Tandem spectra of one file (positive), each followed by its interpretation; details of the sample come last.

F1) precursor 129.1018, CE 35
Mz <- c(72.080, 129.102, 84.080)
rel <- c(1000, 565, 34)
annotation <- c("C4H10N+ (C2H3NO lost)", "C6H13N2O+ precursor", NA)
Call: Ion C6H13N2O+, likely [M+H]+ of C6H12N2O; structure open. Confidence 0.73. Observed at 443 s.
Structure candidates for C6H12N2O [M+H]+, most likely first: 2-amino-1-pyrrolidin-1-ylethanone, NCC(=O)N1CCCC1: 0.18 | something else: 0.82

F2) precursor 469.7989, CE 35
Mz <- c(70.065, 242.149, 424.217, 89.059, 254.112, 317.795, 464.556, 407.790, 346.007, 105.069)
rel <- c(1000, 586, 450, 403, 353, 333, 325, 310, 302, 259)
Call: Likely inorganic or metal-containing ion. This scan alone may not settle the call. Confidence 0.78. The spectrum may be mixed. Observed at 443 s.

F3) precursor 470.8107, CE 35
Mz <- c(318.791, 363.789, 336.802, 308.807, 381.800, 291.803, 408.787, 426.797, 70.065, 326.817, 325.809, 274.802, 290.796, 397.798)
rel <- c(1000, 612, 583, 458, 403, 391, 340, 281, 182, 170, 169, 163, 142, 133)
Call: Likely inorganic or metal-containing ion. Confidence 0.80. Observed at 444 s.

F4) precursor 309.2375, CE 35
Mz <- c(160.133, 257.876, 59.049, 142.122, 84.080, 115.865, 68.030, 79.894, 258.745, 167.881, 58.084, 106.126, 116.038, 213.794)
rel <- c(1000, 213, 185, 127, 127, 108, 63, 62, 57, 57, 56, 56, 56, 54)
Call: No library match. Tentative formulas, best first: C14H33N2O5+ (score 0.53, explains 40%). Assuming C14H33N2O5+: assigned ions: 160.133 C8H18NO2+, 142.122 C8H16NO+, 84.080 C5H10N+, 59.049 C3H7O+. The spectrum may be mixed. Observed at 444 s.

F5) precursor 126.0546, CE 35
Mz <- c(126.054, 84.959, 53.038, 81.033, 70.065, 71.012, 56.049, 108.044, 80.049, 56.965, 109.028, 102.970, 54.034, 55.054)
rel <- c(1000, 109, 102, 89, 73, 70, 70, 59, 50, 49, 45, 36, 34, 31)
annotation <- c("C6H8NO2+ precursor", NA, "C4H5+ (C2H3NO2 lost)", "C5H5O+ (CH3NO lost)", "C4H8N+ (C2O2 lost)", "C3H3O2+ (C3H5N lost)", "C3H6N+ (C3H2O2 lost)", "C6H6NO+ (H2O lost)", "C5H6N+ (CH2O2 lost)", NA, "C6H5O2+ (NH3 lost)", NA, "C3H4N+ (C3H4O2 lost)", "C4H7+ (C2HNO2 lost)")
Call: Composition C6H8NO2+; not identified further. Possibly formed in the source. Confidence 0.98. Observed at 444 s.

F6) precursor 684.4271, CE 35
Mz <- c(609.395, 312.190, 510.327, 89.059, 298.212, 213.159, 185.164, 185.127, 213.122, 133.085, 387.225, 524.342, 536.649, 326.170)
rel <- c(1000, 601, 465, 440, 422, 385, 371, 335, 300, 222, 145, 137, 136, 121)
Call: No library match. Formula: undetermined. Losses from the precursor: C2H5NO2 to 609.395. Observed at 446 s.

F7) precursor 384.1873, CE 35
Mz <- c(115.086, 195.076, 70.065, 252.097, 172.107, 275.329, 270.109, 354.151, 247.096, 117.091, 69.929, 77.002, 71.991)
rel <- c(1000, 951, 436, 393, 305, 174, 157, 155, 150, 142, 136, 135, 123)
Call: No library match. Formula: undetermined. Observed at 446 s.

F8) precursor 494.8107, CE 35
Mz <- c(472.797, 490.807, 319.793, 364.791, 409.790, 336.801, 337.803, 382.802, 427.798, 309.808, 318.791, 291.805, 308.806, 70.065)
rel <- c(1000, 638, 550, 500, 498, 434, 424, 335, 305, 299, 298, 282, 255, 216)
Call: Likely inorganic or metal-containing ion. Confidence 0.80. Observed at 446 s.

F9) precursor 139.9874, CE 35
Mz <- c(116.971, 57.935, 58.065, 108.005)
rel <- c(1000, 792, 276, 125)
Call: Likely inorganic or metal-containing ion. Confidence 0.80. Observed at 446 s.

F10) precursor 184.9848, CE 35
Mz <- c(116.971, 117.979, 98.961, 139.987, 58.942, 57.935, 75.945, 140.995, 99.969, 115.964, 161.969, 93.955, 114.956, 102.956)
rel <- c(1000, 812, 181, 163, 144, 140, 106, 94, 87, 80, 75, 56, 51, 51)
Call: Likely inorganic or metal-containing ion. Confidence 0.80. Observed at 446 s.

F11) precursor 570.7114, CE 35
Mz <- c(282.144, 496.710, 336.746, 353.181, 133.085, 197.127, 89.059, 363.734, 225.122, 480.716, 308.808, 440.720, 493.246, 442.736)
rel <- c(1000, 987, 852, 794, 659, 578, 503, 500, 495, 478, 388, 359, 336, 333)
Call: Likely inorganic or metal-containing ion. This scan alone may not settle the call. Confidence 0.78. Observed at 447 s.

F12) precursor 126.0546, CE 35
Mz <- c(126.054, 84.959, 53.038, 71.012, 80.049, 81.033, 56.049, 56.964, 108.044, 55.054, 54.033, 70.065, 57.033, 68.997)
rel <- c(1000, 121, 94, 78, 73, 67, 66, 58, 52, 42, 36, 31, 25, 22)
annotation <- c("C6H8NO2+ precursor", NA, "C4H5+ (C2H3NO2 lost)", "C3H3O2+ (C3H5N lost)", "C5H6N+ (CH2O2 lost)", "C5H5O+ (CH3NO lost)", "C3H6N+ (C3H2O2 lost)", NA, "C6H6NO+ (H2O lost)", "C4H7+ (C2HNO2 lost)", "C3H4N+ (C3H4O2 lost)", "C4H8N+ (C2O2 lost)", "C3H5O+ (C3H3NO lost)", "C3HO2+ (C3H7N lost)")
Call: Ion C6H8NO2+, likely [M+H]+ of C6H7NO2; structure open. Confidence 0.80. Observed at 447 s.
Structure candidates for C6H7NO2 [M+H]+, most likely first: 7-methyl-4H-1,4-oxazepin-5-one, CC1=CC(=O)NC=CO1: 0.09 | 2-methyl-4H-1,4-oxazepin-5-one, CC1=CNC(=O)C=CO1: 0.06 | Cc1occc(=O)c1N (in silico): 0.04 | 2-methyl-1,4-oxazepin-6-ol, CC1=CN=CC(O)=CO1: 0.03 | Cc1c(N)occc1=O (in silico): 0.03 | something else: 0.75

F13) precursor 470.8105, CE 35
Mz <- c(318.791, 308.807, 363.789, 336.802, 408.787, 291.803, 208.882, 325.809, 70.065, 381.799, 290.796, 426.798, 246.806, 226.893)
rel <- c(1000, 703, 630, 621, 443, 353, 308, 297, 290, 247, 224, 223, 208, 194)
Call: Likely inorganic or metal-containing ion. Confidence 0.80. Observed at 447 s.

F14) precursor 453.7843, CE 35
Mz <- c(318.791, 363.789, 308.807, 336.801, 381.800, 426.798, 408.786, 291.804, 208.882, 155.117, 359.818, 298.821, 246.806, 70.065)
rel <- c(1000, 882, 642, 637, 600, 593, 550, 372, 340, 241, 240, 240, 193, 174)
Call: Likely inorganic or metal-containing ion. Confidence 0.80. Observed at 448 s.

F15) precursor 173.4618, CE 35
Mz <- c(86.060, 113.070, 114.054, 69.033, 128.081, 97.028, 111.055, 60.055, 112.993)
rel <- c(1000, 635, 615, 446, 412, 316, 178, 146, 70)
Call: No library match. Formula: undetermined. The spectrum may be mixed. Observed at 448 s.

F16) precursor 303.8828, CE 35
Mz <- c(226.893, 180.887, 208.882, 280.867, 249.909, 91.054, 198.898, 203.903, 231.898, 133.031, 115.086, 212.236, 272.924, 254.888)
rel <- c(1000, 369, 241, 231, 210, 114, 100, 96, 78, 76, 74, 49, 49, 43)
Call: Likely inorganic or metal-containing ion. Confidence 0.80. Observed at 448 s.

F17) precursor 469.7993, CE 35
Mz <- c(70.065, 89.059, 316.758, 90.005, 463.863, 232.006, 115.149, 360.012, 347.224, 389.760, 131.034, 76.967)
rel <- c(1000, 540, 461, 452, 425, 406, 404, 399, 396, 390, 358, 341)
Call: Likely inorganic or metal-containing ion. This scan alone may not settle the call. Confidence 0.78. The spectrum may be mixed. Observed at 449 s.

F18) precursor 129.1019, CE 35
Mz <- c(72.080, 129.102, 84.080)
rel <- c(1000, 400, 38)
annotation <- c("C4H10N+ (C2H3NO lost)", "C6H13N2O+ precursor", NA)
Call: Ion C6H13N2O+, likely [M+H]+ of C6H12N2O; structure open. Confidence 0.74. Observed at 449 s.

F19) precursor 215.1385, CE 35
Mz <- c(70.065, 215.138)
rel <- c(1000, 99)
annotation <- c("C4H8N+ (C6H11NO3 lost)", "C10H19N2O3+ precursor")
Call: Tentative composition C10H19N2O3+. Confidence 0.72. Observed at 449 s.

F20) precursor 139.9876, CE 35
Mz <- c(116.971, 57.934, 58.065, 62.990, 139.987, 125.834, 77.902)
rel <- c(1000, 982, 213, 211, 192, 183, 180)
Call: Likely inorganic or metal-containing ion. This scan alone may not settle the call. Confidence 0.78. Observed at 449 s.

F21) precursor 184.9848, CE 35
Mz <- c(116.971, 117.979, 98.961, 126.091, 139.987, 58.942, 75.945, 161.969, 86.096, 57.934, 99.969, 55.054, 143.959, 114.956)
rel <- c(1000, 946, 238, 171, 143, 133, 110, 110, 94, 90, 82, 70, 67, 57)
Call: Likely inorganic or metal-containing ion. Confidence 0.80. Observed at 450 s.

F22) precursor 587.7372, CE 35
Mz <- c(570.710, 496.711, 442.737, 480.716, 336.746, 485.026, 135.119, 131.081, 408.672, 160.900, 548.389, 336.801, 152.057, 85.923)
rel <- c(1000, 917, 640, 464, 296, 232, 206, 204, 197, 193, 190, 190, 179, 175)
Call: Likely inorganic or metal-containing ion. Confidence 0.65. Observed at 450 s.

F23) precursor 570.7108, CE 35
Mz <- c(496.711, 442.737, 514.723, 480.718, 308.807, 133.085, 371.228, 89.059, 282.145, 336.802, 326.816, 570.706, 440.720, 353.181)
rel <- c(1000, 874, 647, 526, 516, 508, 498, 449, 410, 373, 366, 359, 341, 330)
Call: Likely inorganic or metal-containing ion. Confidence 0.65. Observed at 450 s.

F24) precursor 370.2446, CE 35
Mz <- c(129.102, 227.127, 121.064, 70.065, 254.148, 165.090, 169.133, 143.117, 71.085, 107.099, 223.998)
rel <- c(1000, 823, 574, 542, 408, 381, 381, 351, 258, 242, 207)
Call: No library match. Formula: undetermined. Observed at 450 s.

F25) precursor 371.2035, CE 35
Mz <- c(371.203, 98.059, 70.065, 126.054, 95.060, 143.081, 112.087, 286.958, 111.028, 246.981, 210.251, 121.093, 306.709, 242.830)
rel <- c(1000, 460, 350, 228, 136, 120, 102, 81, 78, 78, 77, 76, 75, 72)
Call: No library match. Formula: undetermined. Observed at 450 s.

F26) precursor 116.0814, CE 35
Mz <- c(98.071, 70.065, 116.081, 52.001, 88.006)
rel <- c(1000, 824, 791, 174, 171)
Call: Ion C4H10N3O+, likely [M+H]+ of C4H9N3O; structure open. Observed at 451 s.

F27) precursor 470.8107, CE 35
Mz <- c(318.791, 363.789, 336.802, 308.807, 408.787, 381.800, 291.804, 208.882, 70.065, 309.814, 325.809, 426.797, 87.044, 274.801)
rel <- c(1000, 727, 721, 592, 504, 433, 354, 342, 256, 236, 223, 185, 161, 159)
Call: Likely inorganic or metal-containing ion. Confidence 0.80. Observed at 451 s.

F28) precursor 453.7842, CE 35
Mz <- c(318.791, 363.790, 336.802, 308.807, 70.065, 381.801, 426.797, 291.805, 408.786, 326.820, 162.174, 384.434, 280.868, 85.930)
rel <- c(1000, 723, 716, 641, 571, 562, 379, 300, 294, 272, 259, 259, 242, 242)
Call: Likely inorganic or metal-containing ion. Confidence 0.80. Observed at 451 s.

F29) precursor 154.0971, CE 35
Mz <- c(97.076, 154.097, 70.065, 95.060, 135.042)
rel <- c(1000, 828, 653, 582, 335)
annotation <- c("C5H9N2+ (C2H3NO lost)", "C7H12N3O+ precursor", "C4H8N+ (C3H4N2O lost)", "C5H7N2+ (C2H5NO lost)", NA)
Call: Ion C7H12N3O+, likely [M+H]+ of C7H11N3O; structure open. Confidence 0.88. Observed at 451 s.
Structure candidates for C7H11N3O [M+H]+, most likely first: 1-(2-oxoethylamino)pyrrolidine-2-carbonitrile, N#CC1CCCN1NCC=O: 0.09 | 1-amino-6,7,8,8a-tetrahydro-3H-pyrrolo[1,2-a]pyrazin-4-one, NC1=NCC(=O)N2CCCC12: 0.06 | N=C1NC(=O)CC2CCCN12: 0.05 | something else: 0.80

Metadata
Species: Homo sapiens
MS platform: Obitrap ID-X Tribrid
Study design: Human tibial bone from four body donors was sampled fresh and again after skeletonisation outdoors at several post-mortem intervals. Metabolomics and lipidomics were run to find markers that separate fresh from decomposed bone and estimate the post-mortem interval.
Decomposition stage: Skeletonised
Clinical group: deceased body donor
Material: tibial bone
Time: 834 days post-mortem
Method: HILIC, positive ESI, metabolomics
Project: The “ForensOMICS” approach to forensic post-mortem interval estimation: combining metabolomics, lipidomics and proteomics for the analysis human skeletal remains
